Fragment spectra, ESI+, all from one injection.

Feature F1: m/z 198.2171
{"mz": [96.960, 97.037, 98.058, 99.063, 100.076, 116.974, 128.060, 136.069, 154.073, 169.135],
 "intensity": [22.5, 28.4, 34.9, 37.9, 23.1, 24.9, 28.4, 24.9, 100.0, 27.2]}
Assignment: Unknown. Observed at 9.9 min.

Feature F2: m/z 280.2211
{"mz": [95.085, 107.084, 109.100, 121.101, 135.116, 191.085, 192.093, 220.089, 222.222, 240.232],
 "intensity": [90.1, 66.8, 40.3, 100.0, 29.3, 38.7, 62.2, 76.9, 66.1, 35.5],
 "annotation": ["C7H11+ loss of C10H19NO2", "C8H11+ loss of C9H19NO2", "C8H13+ loss of C9H17NO2", "C9H13+ loss of C8H17NO2", "C10H15+ loss of C7H15NO2", "", "", "", "C15H28N+ loss of C2H2O2", ""]}
Assignment: Tentative composition C17H30NO2+. Estimated probability 0.79. Observed at 9.9 min.

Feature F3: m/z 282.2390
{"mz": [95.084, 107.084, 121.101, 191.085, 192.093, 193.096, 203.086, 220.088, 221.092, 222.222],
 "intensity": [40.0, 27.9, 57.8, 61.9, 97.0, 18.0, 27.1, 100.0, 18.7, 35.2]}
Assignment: No confident match or formula. Observed at 10.0 min.

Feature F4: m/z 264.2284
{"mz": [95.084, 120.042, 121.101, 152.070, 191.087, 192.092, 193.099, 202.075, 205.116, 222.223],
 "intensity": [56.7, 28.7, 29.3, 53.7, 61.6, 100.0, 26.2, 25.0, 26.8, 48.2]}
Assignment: No confident match or formula. Observed at 10.0 min.

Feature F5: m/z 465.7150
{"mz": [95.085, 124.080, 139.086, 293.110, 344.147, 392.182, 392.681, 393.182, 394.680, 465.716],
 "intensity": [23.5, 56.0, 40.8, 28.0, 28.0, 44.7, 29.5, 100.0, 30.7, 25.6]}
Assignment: No annotation. Observed at 10.0 min.

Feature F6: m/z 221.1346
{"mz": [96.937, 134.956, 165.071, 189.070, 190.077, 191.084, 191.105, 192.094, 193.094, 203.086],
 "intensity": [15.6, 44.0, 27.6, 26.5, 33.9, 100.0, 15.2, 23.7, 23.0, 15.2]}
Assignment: Precursor loses C4H8 to 165.071. Observed at 10.1 min.

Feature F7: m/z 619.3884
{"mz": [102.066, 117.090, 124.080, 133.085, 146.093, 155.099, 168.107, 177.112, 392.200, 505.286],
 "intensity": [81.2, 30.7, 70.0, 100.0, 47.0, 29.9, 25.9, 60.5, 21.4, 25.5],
 "annotation": ["", "C6H13O2+", "", "C6H13O3+", "", "", "", "C8H17O4+", "", "C21H45O13+ loss of C7H14O"]}
Assignment: Tentative composition C28H59O14+. Estimated probability 0.56. Observed at 10.1 min.

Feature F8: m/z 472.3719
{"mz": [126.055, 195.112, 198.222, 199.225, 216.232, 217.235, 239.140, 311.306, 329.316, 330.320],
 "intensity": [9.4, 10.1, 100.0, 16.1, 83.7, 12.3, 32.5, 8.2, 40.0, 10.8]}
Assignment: Ranked ion formulas (unconfirmed): C25H50N3O5+ (score 0.65, explains 84%). Top candidate: [M+H]+ of C25H49N3O5. Assuming C25H50N3O5+: fragments: 311.306 C19H39N2O+, 216.232 C13H30NO+, 198.222 C13H28N+, 195.112 C10H15N2O2+, 126.055 C6H8NO2+. Observed at 10.2 min.

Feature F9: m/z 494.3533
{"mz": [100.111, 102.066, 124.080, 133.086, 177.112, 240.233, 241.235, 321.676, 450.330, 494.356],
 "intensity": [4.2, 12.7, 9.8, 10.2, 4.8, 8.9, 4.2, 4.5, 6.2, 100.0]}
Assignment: By mass alone: 100.111 C6H14N+. Observed at 10.2 min.

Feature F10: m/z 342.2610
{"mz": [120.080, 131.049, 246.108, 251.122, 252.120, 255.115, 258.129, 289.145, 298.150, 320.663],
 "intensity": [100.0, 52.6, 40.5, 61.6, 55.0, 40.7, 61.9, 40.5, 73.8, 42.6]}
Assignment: Tentative composition C19H36NO4+. A better scan would help confirm this. Some main peaks are unassigned, so the spectrum may be mixed. Observed at 10.2 min.

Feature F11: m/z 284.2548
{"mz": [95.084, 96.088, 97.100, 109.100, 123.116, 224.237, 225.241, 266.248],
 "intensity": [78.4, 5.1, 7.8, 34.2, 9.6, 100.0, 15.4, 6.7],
 "annotation": ["C7H11+ loss of C10H23NO2", "", "C7H13+ loss of C10H21NO2", "C8H13+ loss of C9H21NO2", "C9H15+ loss of C8H19NO2", "C15H30N+ loss of C2H4O2", "", "C17H32NO+ loss of H2O"]}
Assignment: Tentative composition C17H34NO2+. A better scan would help confirm this. Estimated probability 0.79. Observed at 10.3 min.

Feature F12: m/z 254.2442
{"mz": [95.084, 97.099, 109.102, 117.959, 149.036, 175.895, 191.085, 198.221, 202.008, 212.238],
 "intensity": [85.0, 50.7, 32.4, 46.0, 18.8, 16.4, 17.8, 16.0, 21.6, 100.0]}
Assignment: By mass alone: 97.099 C7H13+. Ranked ion formulas (unconfirmed): C16H32NO+ (score 0.27, explains 45%). Observed at 10.4 min.

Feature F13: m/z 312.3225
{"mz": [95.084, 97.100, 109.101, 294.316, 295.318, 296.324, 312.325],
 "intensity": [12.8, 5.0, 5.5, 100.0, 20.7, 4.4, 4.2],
 "annotation": ["C7H11+", "C7H13+", "C8H13+", "C20H40N+ loss of H2O", "", "", "C20H42NO+ precursor"]}
Assignment: C20H42NO+; most likely C20H41NO as [M+H]+. No structure assigned. Estimated probability 0.86. Observed at 10.5 min.

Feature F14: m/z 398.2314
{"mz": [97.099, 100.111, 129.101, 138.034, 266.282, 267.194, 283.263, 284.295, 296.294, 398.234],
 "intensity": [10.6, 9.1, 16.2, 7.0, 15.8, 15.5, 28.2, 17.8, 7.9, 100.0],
 "annotation": ["C7H13+", "C6H14N+", "", "", "C18H36N+ loss of CHNaO4S", "", "C18H35O2+ loss of CH2NNaO2S", "", "", "C19H37NNaO4S+ precursor"]}
Assignment: C19H37NNaO4S+; most likely C19H37NO4S as [M+Na]+. No structure assigned. Likely class: Carboxylic acids and derivatives. A better scan would help confirm this. Estimated probability 0.90. Observed at 10.5 min.
Possible structures for C19H37NO4S [M+Na]+ (probability): 3-hydroxytetradecanoyl methionine, CCCCCCCCCCCC(O)CC(=O)NC(CCSC)C(=O)O (in silico), p=0.13; none of these, p=0.87

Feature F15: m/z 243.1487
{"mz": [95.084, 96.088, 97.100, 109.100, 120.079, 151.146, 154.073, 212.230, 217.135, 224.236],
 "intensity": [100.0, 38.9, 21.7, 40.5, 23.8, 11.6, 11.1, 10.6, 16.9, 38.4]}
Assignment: By mass alone: 97.100 C7H13+. Observed at 10.5 min.

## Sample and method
Source: Photorhabdus or Xenorhabdus
Mass spectrometer: impact
Preparation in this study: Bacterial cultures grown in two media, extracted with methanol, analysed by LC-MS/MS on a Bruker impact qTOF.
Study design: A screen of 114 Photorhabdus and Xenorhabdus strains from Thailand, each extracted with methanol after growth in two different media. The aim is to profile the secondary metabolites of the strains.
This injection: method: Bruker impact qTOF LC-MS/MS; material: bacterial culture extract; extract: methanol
Project: PhotoXeno Thai screen
